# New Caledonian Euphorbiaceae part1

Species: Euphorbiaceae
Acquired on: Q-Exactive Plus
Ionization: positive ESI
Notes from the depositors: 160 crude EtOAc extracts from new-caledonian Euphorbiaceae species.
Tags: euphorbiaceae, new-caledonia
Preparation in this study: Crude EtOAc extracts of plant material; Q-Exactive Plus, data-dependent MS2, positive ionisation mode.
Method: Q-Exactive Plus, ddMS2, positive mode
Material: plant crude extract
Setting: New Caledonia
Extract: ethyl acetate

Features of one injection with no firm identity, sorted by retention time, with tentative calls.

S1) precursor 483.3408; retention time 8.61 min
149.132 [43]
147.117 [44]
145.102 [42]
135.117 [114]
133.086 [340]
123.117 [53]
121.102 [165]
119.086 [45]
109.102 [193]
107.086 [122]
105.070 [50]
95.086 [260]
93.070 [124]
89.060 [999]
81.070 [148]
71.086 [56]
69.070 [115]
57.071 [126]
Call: Small ions: 135.117 C10H15+, 133.086 C6H13O3+, 123.117 C9H15+, 109.102 C8H13+, 107.086 C8H11+, 105.070 C8H9+, 95.086 C7H11+, 93.070 C7H9+, 89.060 C4H9O2+, 81.070 C6H9+, 69.070 C5H9+. Often a marker: 133.086 (polyethylene glycol unit), 89.060 (polyethylene glycol unit); isomers are possible.

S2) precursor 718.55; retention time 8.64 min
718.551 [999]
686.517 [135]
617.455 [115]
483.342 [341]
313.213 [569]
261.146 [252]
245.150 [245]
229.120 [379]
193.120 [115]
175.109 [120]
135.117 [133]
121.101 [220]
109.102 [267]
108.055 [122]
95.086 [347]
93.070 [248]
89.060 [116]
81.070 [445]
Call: Small ions: 135.117 C10H15+, 109.102 C8H13+, 95.086 C7H11+, 93.070 C7H9+, 89.060 C4H9O2+, 81.070 C6H9+. Often a marker: 89.060 (polyethylene glycol unit); isomers are possible.

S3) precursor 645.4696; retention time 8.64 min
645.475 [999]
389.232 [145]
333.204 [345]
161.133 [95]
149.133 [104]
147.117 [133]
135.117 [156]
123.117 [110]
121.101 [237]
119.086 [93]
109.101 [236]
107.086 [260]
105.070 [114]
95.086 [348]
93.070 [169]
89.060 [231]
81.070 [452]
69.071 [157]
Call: Small ions: 161.133 C12H17+, 149.133 C11H17+, 147.117 C11H15+, 135.117 C10H15+, 123.117 C9H15+, 119.086 C9H11+, 109.101 C8H13+, 107.086 C8H11+, 105.070 C8H9+, 95.086 C7H11+, 93.070 C7H9+, 89.060 C4H9O2+, 81.070 C6H9+. Often a marker: 89.060 (polyethylene glycol unit); isomers are possible.

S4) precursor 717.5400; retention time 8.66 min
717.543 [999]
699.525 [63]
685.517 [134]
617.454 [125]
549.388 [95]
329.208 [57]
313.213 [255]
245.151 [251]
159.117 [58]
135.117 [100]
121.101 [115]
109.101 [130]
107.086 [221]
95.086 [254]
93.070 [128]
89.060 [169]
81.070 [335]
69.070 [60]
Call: Small ions: 159.117 C12H15+, 135.117 C10H15+, 109.101 C8H13+, 107.086 C8H11+, 95.086 C7H11+, 93.070 C7H9+, 89.060 C4H9O2+, 81.070 C6H9+. Often a marker: 89.060 (polyethylene glycol unit); isomers are possible.

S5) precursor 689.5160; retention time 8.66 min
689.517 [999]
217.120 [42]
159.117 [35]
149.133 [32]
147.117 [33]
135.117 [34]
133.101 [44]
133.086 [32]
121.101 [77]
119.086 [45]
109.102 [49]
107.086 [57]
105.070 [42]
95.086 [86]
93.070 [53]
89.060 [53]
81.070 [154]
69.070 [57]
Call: Small ions: 159.117 C12H15+, 149.133 C11H17+, 147.117 C11H15+, 135.117 C10H15+, 133.101 C10H13+, 133.086 C6H13O3+, 119.086 C9H11+, 109.102 C8H13+, 107.086 C8H11+, 105.070 C8H9+, 95.086 C7H11+, 93.070 C7H9+, 89.060 C4H9O2+, 81.070 C6H9+. Often a marker: 133.086 (polyethylene glycol unit), 89.060 (polyethylene glycol unit); isomers are possible.

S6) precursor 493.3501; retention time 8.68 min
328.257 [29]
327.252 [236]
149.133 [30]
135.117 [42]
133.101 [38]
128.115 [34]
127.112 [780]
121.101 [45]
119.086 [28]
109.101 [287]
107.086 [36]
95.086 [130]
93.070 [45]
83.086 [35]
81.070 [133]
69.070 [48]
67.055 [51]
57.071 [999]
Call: Small ions: 127.112 C8H15O+, 109.101 C8H13+, 95.086 C7H11+, 81.070 C6H9+.

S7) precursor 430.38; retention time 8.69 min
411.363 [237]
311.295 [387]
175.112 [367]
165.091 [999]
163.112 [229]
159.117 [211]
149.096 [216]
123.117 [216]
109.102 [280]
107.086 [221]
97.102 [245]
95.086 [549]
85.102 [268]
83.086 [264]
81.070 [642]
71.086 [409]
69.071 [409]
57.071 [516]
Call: Small ions: 165.091 C10H13O2+, 163.112 C11H15O+, 159.117 C12H15+, 149.096 C10H13O+, 123.117 C9H15+, 109.102 C8H13+, 107.086 C8H11+, 97.102 C7H13+, 95.086 C7H11+, 85.102 C6H13+, 83.086 C6H11+, 81.070 C6H9+.

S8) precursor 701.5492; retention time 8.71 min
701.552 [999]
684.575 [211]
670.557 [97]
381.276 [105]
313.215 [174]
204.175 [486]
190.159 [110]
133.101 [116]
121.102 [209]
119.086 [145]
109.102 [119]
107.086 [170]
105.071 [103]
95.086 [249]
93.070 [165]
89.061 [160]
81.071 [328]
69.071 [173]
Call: Small ions: 133.101 C10H13+, 119.086 C9H11+, 107.086 C8H11+, 93.070 C7H9+.

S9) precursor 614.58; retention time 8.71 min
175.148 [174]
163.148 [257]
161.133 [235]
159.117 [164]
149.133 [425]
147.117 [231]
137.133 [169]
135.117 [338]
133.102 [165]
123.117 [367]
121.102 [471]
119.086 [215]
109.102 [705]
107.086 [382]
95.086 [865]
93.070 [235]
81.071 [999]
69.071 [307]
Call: Small ions: 163.148 C12H19+, 161.133 C12H17+, 159.117 C12H15+, 149.133 C11H17+, 147.117 C11H15+, 137.133 C10H17+, 135.117 C10H15+, 133.102 C10H13+, 123.117 C9H15+, 119.086 C9H11+, 109.102 C8H13+, 107.086 C8H11+, 93.070 C7H9+.

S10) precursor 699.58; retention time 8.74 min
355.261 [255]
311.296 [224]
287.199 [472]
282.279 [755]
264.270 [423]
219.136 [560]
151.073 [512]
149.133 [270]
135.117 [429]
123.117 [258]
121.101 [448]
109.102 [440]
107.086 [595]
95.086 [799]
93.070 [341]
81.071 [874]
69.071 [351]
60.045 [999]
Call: Small ions: 149.133 C11H17+, 135.117 C10H15+, 109.102 C8H13+, 107.086 C8H11+, 95.086 C7H11+, 93.070 C7H9+.

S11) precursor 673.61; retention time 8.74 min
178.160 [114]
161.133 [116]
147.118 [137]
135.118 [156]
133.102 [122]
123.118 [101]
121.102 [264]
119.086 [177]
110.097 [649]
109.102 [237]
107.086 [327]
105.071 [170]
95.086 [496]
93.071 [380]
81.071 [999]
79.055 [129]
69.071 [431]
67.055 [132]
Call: Unknown.

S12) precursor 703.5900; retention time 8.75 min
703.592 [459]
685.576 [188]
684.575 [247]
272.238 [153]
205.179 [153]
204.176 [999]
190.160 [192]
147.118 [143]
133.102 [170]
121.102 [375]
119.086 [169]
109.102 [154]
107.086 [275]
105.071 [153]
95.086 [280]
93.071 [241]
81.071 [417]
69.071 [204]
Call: Not annotated.

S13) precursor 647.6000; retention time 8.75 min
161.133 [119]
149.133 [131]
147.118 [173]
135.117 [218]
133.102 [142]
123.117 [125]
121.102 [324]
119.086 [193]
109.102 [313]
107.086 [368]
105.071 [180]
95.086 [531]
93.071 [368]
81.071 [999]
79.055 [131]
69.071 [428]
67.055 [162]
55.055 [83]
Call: Small ions: 149.133 C11H17+, 135.117 C10H15+, 133.102 C10H13+.

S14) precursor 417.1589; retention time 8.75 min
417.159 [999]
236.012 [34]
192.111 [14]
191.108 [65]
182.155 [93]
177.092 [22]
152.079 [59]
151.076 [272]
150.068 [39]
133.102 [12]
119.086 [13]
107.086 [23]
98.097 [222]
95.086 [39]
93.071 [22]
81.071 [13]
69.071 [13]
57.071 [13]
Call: Small ions: 151.076 C9H11O2+, 107.086 C8H11+.

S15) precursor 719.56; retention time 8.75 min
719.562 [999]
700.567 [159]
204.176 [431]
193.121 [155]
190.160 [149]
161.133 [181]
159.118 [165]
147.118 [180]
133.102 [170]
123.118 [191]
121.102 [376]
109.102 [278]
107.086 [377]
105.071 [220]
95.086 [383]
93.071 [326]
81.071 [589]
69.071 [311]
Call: Small ions: 161.133 C12H17+.

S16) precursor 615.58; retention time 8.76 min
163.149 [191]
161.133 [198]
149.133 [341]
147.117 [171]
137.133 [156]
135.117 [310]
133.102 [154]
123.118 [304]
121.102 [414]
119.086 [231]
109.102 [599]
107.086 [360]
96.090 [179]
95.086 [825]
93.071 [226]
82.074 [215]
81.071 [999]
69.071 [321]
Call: Small ions: 147.117 C11H15+, 137.133 C10H17+, 135.117 C10H15+, 133.102 C10H13+.

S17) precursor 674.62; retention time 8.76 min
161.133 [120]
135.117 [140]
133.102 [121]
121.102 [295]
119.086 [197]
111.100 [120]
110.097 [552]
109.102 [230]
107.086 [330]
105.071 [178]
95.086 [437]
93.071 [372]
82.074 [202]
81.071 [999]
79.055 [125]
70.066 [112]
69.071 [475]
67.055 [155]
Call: Small ions: 135.117 C10H15+.

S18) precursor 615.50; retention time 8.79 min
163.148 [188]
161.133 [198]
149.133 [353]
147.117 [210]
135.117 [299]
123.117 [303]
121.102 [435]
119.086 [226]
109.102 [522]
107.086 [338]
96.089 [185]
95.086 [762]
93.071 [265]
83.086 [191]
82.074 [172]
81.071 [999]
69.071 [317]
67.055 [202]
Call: Small ions: 163.148 C12H19+, 161.133 C12H17+, 149.133 C11H17+, 147.117 C11H15+, 135.117 C10H15+, 123.117 C9H15+, 119.086 C9H11+, 109.102 C8H13+, 107.086 C8H11+.

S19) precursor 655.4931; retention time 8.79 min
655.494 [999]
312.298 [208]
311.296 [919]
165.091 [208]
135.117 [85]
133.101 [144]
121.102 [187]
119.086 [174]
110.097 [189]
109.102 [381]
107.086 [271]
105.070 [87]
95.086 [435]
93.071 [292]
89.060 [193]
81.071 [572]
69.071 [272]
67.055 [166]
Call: Small ions: 165.091 C10H13O2+, 135.117 C10H15+, 133.101 C10H13+, 119.086 C9H11+, 110.097 C7H12N+, 109.102 C8H13+, 107.086 C8H11+, 105.070 C8H9+, 89.060 C4H9O2+. Often a marker: 89.060 (polyethylene glycol unit); isomers are possible.

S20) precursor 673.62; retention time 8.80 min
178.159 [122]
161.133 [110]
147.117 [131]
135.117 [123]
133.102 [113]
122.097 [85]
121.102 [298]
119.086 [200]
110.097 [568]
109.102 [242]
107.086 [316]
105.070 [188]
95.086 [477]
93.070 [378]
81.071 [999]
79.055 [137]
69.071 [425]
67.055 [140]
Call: Small ions: 161.133 C12H17+, 147.117 C11H15+, 135.117 C10H15+, 133.102 C10H13+, 122.097 C8H12N+, 119.086 C9H11+, 110.097 C7H12N+, 109.102 C8H13+, 107.086 C8H11+, 105.070 C8H9+, 95.086 C7H11+, 93.070 C7H9+.

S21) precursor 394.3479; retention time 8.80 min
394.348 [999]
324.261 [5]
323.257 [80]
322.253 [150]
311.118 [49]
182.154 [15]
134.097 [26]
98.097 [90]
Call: Small ions: 134.097 C9H12N+, 98.097 C6H12N+.

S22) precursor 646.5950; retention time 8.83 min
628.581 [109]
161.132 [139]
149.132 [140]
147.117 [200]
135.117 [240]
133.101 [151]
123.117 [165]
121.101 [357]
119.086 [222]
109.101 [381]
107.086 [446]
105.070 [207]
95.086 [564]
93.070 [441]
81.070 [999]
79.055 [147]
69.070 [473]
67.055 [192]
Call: Small ions: 161.132 C12H17+, 149.132 C11H17+, 147.117 C11H15+, 135.117 C10H15+, 133.101 C10H13+, 123.117 C9H15+, 119.086 C9H11+, 109.101 C8H13+, 107.086 C8H11+, 105.070 C8H9+, 95.086 C7H11+, 93.070 C7H9+, 81.070 C6H9+, 79.055 C6H7+, 69.070 C5H9+, 67.055 C5H7+.

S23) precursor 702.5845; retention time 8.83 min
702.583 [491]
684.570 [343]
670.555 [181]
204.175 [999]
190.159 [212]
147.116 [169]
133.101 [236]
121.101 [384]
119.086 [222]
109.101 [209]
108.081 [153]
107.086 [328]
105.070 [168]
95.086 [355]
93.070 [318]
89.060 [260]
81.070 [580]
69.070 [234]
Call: Small ions: 147.116 C11H15+, 133.101 C10H13+, 119.086 C9H11+, 109.101 C8H13+, 108.081 C7H10N+, 107.086 C8H11+, 105.070 C8H9+, 95.086 C7H11+, 93.070 C7H9+, 89.060 C4H9O2+, 81.070 C6H9+, 69.070 C5H9+. Often a marker: 89.060 (polyethylene glycol unit); isomers are possible.

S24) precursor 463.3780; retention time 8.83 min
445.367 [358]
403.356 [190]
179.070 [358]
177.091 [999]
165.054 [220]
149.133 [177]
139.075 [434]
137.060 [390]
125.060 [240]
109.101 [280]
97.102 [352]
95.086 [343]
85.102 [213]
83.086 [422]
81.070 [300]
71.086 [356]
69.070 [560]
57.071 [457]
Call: Small ions: 149.133 C11H17+, 125.060 C7H9O2+, 109.101 C8H13+, 97.102 C7H13+, 95.086 C7H11+, 85.102 C6H13+, 83.086 C6H11+, 81.070 C6H9+, 71.086 C5H11+, 69.070 C5H9+.

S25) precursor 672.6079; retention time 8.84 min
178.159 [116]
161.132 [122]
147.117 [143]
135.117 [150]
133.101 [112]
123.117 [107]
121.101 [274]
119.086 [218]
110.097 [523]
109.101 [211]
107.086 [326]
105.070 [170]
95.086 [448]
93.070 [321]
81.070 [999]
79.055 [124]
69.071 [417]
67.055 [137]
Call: Small ions: 161.132 C12H17+, 147.117 C11H15+, 135.117 C10H15+, 133.101 C10H13+, 123.117 C9H15+, 119.086 C9H11+, 110.097 C7H12N+, 109.101 C8H13+, 107.086 C8H11+, 105.070 C8H9+, 95.086 C7H11+, 93.070 C7H9+, 81.070 C6H9+, 79.055 C6H7+, 67.055 C5H7+.
